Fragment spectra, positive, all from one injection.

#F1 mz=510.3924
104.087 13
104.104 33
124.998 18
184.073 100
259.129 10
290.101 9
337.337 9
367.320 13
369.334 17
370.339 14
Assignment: Tentatively the lipid LPC O-18:0 (C26H56NO6P, [M+H]+). Confidence 0.58. Observed at 7.0 min.
Peaks:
369.334: C23H45O3+
367.320: C23H43O3+
259.129: C9H24O6P+
184.073: C5H15NO4P+

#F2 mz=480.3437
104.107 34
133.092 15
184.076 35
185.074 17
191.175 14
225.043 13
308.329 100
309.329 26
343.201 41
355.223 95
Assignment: Tentatively the lipid LPC O-16:1 (C24H50NO6P, [M+H]+). Confidence 0.58. Observed at 7.0 min.
Peaks:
355.223: C16H36O6P+
308.329: C21H42N+
104.107: C5H14NO+

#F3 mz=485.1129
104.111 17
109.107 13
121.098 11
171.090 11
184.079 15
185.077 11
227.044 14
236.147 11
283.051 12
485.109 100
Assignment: Ion formula probably C23H21F3N2NaO3S+. This ion alone may not settle the call. Confidence 0.64. Observed at 7.2 min.

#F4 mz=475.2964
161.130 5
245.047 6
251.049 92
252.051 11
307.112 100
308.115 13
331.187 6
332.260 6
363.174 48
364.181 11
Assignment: Likely formula C28H43O4P ([M+H]+, ion C28H44O4P+). Class: Organic phosphoric acids and derivatives. Confidence 0.87. Observed at 7.2 min.
Possible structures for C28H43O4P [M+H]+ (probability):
0.30 bis(2,4-ditert-butylphenyl) hydrogen phosphate, CC(C)(C)c1ccc(OP(=O)(O)Oc2ccc(C(C)(C)C)cc2C(C)(C)C)c(C(C)(C)C)c1
0.07 bis(2,6-ditert-butylphenyl) hydrogen phosphate, CC(C)(C)c1cccc(C(C)(C)C)c1OP(=O)(O)Oc1c(C(C)(C)C)cccc1C(C)(C)C
0.04 CC(C)(C)CC(C)(C)c1ccc(OP(=O)(O)Oc2ccc(C(C)(C)CC(C)(C)C)cc2)cc1
0.03 bis(3,5-ditert-butylphenyl) hydrogen phosphate, CC(C)(C)c1cc(OP(=O)(O)Oc2cc(C(C)(C)C)cc(C(C)(C)C)c2)cc(C(C)(C)C)c1
0.56 not listed
Peaks:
363.174: C20H28O4P+
307.112: C16H20O4P+

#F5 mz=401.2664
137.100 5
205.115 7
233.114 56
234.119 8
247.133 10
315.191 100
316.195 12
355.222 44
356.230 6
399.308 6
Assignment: Candidate ion formulas, none certain: C23H38NaO4+, score 0.20. Observed at 7.4 min.

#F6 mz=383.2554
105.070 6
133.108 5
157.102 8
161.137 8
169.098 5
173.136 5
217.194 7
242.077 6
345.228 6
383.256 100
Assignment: Composition C23H36NaO3+; not identified further. This ion alone may not settle the call. Observed at 7.5 min.

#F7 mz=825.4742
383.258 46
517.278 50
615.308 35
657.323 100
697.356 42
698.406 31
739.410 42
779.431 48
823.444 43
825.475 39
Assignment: Losses from the precursor: C2H6O to 779.431. Observed at 7.5 min.

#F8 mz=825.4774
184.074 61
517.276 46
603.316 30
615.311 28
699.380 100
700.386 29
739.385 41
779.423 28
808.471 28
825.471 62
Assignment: No annotation. Observed at 7.6 min.

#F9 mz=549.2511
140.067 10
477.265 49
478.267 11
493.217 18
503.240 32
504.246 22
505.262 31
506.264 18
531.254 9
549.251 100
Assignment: Ion formula probably C33H33N4O4+. This scan alone may not settle the call. Observed at 7.8 min.

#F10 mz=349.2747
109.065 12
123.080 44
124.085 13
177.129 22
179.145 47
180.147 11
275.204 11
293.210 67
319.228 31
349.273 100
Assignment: Composition C22H37O3+; not identified further. This scan alone may not settle the call. Confidence 0.96. Observed at 7.8 min.
Possible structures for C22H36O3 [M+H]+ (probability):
0.12 12,15-Epoxy-13,14-dimethyleicosa-10,12,14-trienoic acid, CCCCCc1oc(C=CCCCCCCCCC(=O)O)c(C)c1C
0.08 CCCC=Cc1oc(CCCCCCCCCCC(=O)O)c(C)c1C
0.03 13-(5-pentylfuran-2-yl)tridec-8-enoic acid, CCCCCc1ccc(CCCCC=CCCCCCCC(=O)O)o1
0.77 not listed
Peaks:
349.273: C22H37O3+ precursor
319.228: C20H31O3+ loss of C2H6
293.210: C18H29O3+ loss of C4H8
177.129: C12H17O+
123.080: C8H11O+
109.065: C7H9O+

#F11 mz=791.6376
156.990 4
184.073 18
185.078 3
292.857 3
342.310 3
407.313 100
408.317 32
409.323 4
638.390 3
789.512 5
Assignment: Ion formula probably C46H88NaO8+. Confidence 0.58. Observed at 8.0 min.

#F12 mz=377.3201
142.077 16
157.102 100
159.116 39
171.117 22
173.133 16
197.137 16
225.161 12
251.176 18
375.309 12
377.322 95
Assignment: Composition C28H41+; not identified further. This scan alone may not settle the call. Confidence 0.90. Observed at 8.1 min.
Peaks:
377.322: C28H41+ precursor
173.133: C13H17+
171.117: C13H15+
159.116: C12H15+
157.102: C12H13+

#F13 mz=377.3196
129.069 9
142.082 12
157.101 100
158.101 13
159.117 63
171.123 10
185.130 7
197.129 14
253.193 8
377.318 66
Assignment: Composition C28H41+; not identified further. This scan alone may not settle the call. Confidence 0.90. Observed at 8.2 min.
Peaks:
377.318: C28H41+ precursor
253.193: C19H25+
159.117: C12H15+
157.101: C12H13+
129.069: C10H9+

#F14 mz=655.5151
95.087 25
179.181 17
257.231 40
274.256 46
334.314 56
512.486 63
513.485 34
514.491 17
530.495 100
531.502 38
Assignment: Small ions: 95.087 C7H11+. Observed at 8.6 min.

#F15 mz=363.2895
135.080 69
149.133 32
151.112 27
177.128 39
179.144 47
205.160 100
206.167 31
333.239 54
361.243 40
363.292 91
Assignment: Ion formula probably C23H39O3+. Confidence 0.59. Observed at 8.6 min.
Peaks:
363.292: C23H39O3+ precursor
205.160: C14H21O+
179.144: C12H19O+
177.128: C12H17O+
151.112: C10H15O+
149.133: C11H17+
135.080: C9H11O+

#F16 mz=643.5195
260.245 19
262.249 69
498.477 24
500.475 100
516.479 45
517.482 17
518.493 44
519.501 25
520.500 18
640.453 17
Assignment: Composition C36H72N2O5P+; not identified further. This scan alone may not settle the call. Observed at 8.6 min.

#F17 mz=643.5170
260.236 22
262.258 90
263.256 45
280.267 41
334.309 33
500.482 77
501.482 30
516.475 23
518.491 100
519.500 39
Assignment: Likely formula C36H71N2O5P ([M+H]+, ion C36H72N2O5P+). Observed at 8.7 min.

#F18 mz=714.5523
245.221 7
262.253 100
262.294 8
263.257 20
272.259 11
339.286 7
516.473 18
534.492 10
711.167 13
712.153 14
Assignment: Likely the lipid HexCer 34:2;O3 (C40H75NO9, [M+H]+). Confidence 0.76. Observed at 8.7 min.
Peaks:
534.492: C34H64NO3+
272.259: C16H34NO2+
262.253: C18H32N+

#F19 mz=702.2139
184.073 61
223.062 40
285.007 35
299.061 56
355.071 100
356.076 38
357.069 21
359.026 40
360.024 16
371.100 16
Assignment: No annotation. Observed at 8.7 min.

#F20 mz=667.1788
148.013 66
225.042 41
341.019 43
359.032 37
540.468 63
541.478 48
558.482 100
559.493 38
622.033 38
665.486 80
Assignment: Likely siloxane background ion. This scan alone may not settle the call. Confidence 0.93. Observed at 8.7 min.

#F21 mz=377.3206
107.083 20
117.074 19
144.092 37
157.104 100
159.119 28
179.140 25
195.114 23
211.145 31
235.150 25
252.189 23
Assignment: Ion formula probably C28H41+. This scan alone may not settle the call. Much of the strong signal is not assigned to this ion. Observed at 8.9 min.

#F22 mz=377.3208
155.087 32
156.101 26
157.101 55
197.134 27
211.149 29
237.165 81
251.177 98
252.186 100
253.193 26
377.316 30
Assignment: Ion formula probably C28H41+. Confidence 0.73. Observed at 9.0 min.
Possible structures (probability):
0.08 CC(C)C(C)C=CC(C)C1CC=C2C3=C(CCC21C)C1(C)CCC(O)CC1=CC3 as [M+H-H2O]+
0.07 CC(C)C(C)C=CC(C)C1CCC2C3=CC=C4C=CCCC4(C)C3=CCC21C as [M+H]+
0.85 not listed
Peaks:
253.193: C19H25+
237.165: C18H21+
211.149: C16H19+
197.134: C15H17+
157.101: C12H13+

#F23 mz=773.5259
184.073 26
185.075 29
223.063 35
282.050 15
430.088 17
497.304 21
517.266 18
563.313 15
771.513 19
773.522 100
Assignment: Not annotated. Observed at 9.1 min.

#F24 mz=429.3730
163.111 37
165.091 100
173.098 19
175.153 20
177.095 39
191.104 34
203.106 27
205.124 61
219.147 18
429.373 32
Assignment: Composition C29H49O2+; not identified further. Observed at 9.1 min.

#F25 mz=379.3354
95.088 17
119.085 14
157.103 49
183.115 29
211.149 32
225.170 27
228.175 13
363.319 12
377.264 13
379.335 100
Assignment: Ion formula probably C28H43+. Much of the strong signal is not assigned to this ion. Observed at 9.2 min.

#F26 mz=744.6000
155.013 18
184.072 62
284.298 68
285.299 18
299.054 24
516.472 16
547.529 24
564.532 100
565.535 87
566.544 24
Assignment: Unassigned. Observed at 9.2 min.

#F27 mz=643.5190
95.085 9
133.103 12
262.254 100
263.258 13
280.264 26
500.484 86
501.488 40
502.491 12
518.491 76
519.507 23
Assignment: Likely formula C36H71N2O5P ([M+H]+, ion C36H72N2O5P+). Class: Sphingolipids. Confidence 0.85. Observed at 9.3 min.
Possible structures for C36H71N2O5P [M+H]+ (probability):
0.24 CCCCCCCCCC=CCCC=CC(O)C(COP(=O)(O)CCN)NC(=O)CCCCCCCCCCCCCCC
0.76 not listed
Peaks:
518.491: C34H64NO2+
500.484: C34H62NO+
280.264: C18H34NO+
262.254: C18H32N+
95.085: C7H11+

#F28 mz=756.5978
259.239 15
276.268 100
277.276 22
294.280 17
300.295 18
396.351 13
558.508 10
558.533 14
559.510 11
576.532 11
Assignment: Likely the lipid HexCer 37:2;O3 (C43H81NO9, [M+H]+). Confidence 0.75. Observed at 9.3 min.
Peaks:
576.532: C37H70NO3+
559.510: C37H67O3+
558.508: C33H68NO5+
396.351: C24H46NO3+
294.280: C19H36NO+
276.268: C19H34N+

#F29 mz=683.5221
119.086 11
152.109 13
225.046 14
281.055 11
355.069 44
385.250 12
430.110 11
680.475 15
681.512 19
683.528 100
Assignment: Small ions: 119.086 C9H11+. Observed at 9.4 min.

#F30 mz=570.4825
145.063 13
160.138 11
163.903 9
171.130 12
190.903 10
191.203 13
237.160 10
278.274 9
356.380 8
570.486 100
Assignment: Composition C35H65NNaO3+; not identified further. This ion alone may not settle the call. Observed at 9.5 min.

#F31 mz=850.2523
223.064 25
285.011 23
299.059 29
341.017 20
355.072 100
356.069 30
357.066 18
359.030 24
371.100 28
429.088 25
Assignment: Likely siloxane background ion. Confidence 0.95. Observed at 9.5 min.

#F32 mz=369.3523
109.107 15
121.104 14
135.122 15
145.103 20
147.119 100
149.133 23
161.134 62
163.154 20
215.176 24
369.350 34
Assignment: Ion formula probably C27H45+. Much of the strong signal is not assigned to this ion. Observed at 9.6 min.

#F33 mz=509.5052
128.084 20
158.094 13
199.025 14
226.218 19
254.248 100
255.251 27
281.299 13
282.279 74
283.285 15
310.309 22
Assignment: Tentatively N-[2-(tetradecanoylamino)ethyl]hexadecanamide, CCCCCCCCCCCCCCCC(=O)NCCNC(=O)CCCCCCCCCCCCC or a related isomer (C32H64N2O2, [M+H]+). This scan alone may not settle the call. Confidence 0.68. Observed at 9.7 min.
Possible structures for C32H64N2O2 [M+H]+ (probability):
0.68 N-[2-(tetradecanoylamino)ethyl]hexadecanamide, CCCCCCCCCCCCCCCC(=O)NCCNC(=O)CCCCCCCCCCCCC
0.32 not listed
Peaks:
310.309: C20H40NO+
282.279: C18H36NO+
254.248: C16H32NO+
226.218: C14H28NO+

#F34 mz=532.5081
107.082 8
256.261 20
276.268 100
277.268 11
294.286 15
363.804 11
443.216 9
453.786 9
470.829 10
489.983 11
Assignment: Likely the lipid Cer 35:2;O2 (C35H67NO3, [M+H-H2O]+). Confidence 0.75. Observed at 9.8 min.
Peaks:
276.268: C19H34N+

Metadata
Sample origin: Oculina patagonica
Instrument: maXis
Treatment: coral with the two vibrios in separate membranes
Material: coral tissue
Setting: 20 °C
Method: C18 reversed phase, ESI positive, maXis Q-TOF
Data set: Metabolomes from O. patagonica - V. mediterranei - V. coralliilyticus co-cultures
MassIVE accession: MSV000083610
